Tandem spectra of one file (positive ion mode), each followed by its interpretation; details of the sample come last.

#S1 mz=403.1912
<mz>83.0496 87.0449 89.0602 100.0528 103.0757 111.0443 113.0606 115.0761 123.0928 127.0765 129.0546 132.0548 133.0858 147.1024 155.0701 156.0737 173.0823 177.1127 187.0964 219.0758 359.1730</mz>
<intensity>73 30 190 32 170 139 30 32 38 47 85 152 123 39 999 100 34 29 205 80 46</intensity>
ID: Fragments with one fitting formula: 103.0757 C5H11O2+, 89.0602 C4H9O2+, 83.0496 C5H7O+. Often a marker: 89.0602 (polyethylene glycol unit); isomers are possible. Tentative formulas, best first: C14H31N2O11+ (82% of fragment height). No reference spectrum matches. RT = 236 s

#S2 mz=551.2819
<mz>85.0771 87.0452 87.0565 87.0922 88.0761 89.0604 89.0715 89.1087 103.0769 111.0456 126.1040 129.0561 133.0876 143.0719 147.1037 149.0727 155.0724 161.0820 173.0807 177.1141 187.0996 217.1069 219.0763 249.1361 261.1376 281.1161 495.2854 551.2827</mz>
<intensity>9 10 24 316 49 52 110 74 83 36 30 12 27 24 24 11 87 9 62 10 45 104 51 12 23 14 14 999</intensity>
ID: The ion is C24H48KO11+. This ion alone may not settle the call. RT = 237 s

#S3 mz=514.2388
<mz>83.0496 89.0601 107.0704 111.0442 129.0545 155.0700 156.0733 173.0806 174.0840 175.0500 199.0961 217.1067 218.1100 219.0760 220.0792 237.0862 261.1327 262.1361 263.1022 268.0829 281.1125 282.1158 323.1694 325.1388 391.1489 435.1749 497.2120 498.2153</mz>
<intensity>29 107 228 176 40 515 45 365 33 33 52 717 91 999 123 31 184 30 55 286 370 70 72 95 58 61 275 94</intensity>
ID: Losses from the precursor: NH3 to 497.2120. Best ion formula, uncertain: C23H36N3O10+. RT = 240 s

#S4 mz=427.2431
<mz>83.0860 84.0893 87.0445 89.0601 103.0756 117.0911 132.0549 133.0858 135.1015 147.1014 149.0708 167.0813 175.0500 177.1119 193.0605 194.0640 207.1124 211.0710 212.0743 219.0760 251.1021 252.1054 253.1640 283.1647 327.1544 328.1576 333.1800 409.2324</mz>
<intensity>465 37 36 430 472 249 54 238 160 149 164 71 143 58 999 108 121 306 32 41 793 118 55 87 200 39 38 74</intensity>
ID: Best ion formula, uncertain: C21H35N2O7+. RT = 238 s

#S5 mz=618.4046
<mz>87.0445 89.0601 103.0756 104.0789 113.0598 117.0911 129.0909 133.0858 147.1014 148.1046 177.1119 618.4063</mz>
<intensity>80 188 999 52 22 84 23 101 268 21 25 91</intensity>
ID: Tentatively C=CCOCCOCCOCCOCCOCCOCCOCCOCCOCCOCCOCCOCCOC (C28H56O13, [M+NH4]+). Likely class: Organooxygen compounds. RT = 237 s.
Possible structures for C28H56O13 [M+NH4]+ (probability): 0.57 C=CCOCCOCCOCCOCCOCCOCCOCCOCCOCCOCCOCCOCCOC | 0.05 COCCOCCOCCOCCOCCOCCOCCOCCOCCOCCOCCOC1CCCCO1 | 0.03 C=COCCCOCCOCCOCCOCCOCCOCCOCCOCCOCCOCCOCCOC | 0.35 none of these

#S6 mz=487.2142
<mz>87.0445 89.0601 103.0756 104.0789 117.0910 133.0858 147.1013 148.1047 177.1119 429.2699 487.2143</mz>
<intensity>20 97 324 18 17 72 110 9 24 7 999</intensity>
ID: Ion C21H36NaO11+, likely [M+Na]+ of C21H36O11; structure open. This ion alone may not settle the call. RT = 237 s

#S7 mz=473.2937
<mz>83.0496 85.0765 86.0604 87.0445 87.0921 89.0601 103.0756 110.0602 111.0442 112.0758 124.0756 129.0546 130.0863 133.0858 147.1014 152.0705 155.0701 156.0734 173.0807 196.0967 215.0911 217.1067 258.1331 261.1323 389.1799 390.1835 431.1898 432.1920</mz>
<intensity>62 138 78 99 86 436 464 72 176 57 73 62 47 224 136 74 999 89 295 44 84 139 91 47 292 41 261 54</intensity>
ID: Tentatively COCCOCCOCCOCCOCCOCCOCCOCCOCCOCCO (C21H44O11, [M+H]+). Likely class: Organooxygen compounds. A better scan would help confirm this. RT = 243 s.
Possible structures for C21H44O11 [M+H]+ (probability): 0.52 COCCOCCOCCOCCOCCOCCOCCOCCOCCOCCO | 0.48 none of these

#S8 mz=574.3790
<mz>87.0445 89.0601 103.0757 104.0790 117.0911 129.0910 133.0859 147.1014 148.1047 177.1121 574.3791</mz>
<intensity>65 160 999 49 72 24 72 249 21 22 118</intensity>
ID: Tentatively C=CCOCCOCCOCCOCCOCCOCCOCCOCCOCCOCCOCCOC (C26H52O12, [M+NH4]+). Likely class: Organooxygen compounds. RT = 241 s.
Possible structures for C26H52O12 [M+NH4]+ (probability): 0.50 C=CCOCCOCCOCCOCCOCCOCCOCCOCCOCCOCCOCCOC | 0.06 COCCOCCOCCOCCOCCOCCOCCOCCOCCOCCOC1CCCCO1 | 0.05 COCCOCCOCCOCCOCCOCCOCCOCCOCCOCCC(=O)OC(C)(C)C | 0.39 none of these

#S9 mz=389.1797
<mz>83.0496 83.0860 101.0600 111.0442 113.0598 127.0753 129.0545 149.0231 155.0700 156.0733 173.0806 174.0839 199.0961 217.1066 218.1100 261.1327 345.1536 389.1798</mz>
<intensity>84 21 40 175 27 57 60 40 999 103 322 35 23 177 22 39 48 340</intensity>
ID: Best ion formula, uncertain: C18H29O9+. Possibly formed in the source. RT = 241 s

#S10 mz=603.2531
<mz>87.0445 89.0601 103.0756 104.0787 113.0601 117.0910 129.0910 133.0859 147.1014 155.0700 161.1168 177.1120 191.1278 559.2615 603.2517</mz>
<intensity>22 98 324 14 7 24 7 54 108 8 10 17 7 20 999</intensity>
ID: Fragments with one fitting formula: 103.0756 C5H11O2+, 89.0601 C4H9O2+, 87.0445 C4H7O2+. Often a marker: 89.0601 (polyethylene glycol unit); isomers are possible. No confident formula. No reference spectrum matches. RT = 237 s

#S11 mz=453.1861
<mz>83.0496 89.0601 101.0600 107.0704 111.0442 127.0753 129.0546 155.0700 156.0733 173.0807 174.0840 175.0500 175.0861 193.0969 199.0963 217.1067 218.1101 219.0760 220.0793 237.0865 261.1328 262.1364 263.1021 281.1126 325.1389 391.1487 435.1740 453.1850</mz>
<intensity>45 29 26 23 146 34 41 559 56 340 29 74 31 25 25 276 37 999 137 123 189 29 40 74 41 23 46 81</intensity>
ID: Tentative formulas, best first: C21H29N2O9+ (88% of fragment height). The first would be C21H28N2O9 as [M+H]+. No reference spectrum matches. RT = 241 s

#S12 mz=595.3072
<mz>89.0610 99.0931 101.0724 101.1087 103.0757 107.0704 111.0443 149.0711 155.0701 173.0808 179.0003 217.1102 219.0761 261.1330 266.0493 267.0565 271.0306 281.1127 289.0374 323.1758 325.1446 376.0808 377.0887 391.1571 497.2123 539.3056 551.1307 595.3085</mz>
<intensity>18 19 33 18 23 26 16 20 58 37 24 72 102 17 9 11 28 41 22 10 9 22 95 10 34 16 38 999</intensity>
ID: Best ion formula, uncertain: C26H52KO12+. This ion alone may not settle the call. RT = 239 s

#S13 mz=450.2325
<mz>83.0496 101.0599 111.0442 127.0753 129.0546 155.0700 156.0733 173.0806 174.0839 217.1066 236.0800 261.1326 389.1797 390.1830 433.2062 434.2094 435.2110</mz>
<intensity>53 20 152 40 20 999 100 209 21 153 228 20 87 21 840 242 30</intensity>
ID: Losses from the precursor: NH3 to 433.2062. [M+NH4]+ of C20H32O10, probably 1,4,7,14,17,20-hexaoxacyclohexacosane-8,13,21,26-tetrone, O=C1CCCCC(=O)OCCOCCOC(=O)CCCCC(=O)OCCOCCO1. RT = 243 s.
Possible structures for C20H32O10 [M+NH4]+ (probability): 0.74 1,4,7,14,17,20-hexaoxacyclohexacosane-8,13,21,26-tetrone, O=C1CCCCC(=O)OCCOCCOC(=O)CCCCC(=O)OCCOCCO1 | 0.26 none of these

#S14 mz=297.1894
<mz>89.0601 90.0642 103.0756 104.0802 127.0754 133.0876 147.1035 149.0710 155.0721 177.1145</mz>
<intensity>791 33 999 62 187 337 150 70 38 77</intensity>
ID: Ion C13H29O7+, likely [M+H]+ of C13H28O7; structure open. A better scan would help confirm this. RT = 241 s.
Possible structures for C13H28O7 [M+H]+ (probability): 0.36 hexaethylene glycol monomethyl ether, COCCOCCOCCOCCOCCOCCO | 0.64 none of these

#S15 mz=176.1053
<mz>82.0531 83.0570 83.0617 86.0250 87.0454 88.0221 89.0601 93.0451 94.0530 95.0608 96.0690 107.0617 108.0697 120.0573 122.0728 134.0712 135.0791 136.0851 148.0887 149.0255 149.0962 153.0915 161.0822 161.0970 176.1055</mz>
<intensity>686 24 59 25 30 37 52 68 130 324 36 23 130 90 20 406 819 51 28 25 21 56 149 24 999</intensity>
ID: Fragments with one fitting formula: 134.0712 C7H8N3+, 89.0601 C4H9O2+. No confident formula. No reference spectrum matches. RT = 240 s

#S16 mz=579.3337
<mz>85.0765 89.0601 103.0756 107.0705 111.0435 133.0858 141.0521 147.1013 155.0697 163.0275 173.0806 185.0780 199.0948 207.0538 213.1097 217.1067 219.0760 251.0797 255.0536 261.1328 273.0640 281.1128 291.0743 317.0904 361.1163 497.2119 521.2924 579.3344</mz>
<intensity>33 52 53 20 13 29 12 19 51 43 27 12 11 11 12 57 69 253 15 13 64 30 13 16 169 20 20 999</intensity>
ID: Best ion formula, uncertain: C26H52NaO12+. RT = 241 s

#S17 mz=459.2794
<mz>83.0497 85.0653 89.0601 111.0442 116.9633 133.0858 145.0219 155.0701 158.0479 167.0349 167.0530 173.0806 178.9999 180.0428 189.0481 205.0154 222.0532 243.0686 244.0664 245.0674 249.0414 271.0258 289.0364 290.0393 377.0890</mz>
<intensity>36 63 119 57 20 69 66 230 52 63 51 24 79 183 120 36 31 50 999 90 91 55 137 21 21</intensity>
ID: The ion is C20H43O11+. A better scan would help confirm this. Much of the strong signal is not assigned to this ion. RT = 242 s

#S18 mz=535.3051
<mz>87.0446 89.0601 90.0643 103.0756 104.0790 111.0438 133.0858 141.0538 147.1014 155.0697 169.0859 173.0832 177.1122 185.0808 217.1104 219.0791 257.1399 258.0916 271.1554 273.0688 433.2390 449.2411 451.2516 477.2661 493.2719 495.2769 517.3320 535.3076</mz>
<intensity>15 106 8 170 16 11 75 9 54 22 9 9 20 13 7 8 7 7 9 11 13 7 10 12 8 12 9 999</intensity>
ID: Best ion formula, uncertain: C24H48NaO11+. RT = 238 s

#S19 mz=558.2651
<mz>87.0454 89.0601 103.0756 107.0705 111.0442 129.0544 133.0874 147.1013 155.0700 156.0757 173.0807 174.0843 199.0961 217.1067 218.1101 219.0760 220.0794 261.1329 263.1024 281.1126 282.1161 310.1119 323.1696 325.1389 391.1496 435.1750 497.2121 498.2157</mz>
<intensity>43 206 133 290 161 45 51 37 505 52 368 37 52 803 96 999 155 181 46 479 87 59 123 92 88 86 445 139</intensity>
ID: Fragments with one fitting formula: 107.0705 C4H11O3+, 103.0756 C5H11O2+, 89.0601 C4H9O2+. Often a marker: 89.0601 (polyethylene glycol unit); isomers are possible. No confident formula. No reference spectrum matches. RT = 240 s

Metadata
Organism or sample type: Homo sapiens
Mass spectrometer: Q Exactive
Preparation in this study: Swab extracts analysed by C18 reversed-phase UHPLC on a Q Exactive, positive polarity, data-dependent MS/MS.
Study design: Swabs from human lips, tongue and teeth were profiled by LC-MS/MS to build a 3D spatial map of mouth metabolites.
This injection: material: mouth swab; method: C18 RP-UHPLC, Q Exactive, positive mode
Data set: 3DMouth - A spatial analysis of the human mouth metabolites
Keywords: Human, Swab, Mouth, Teeth
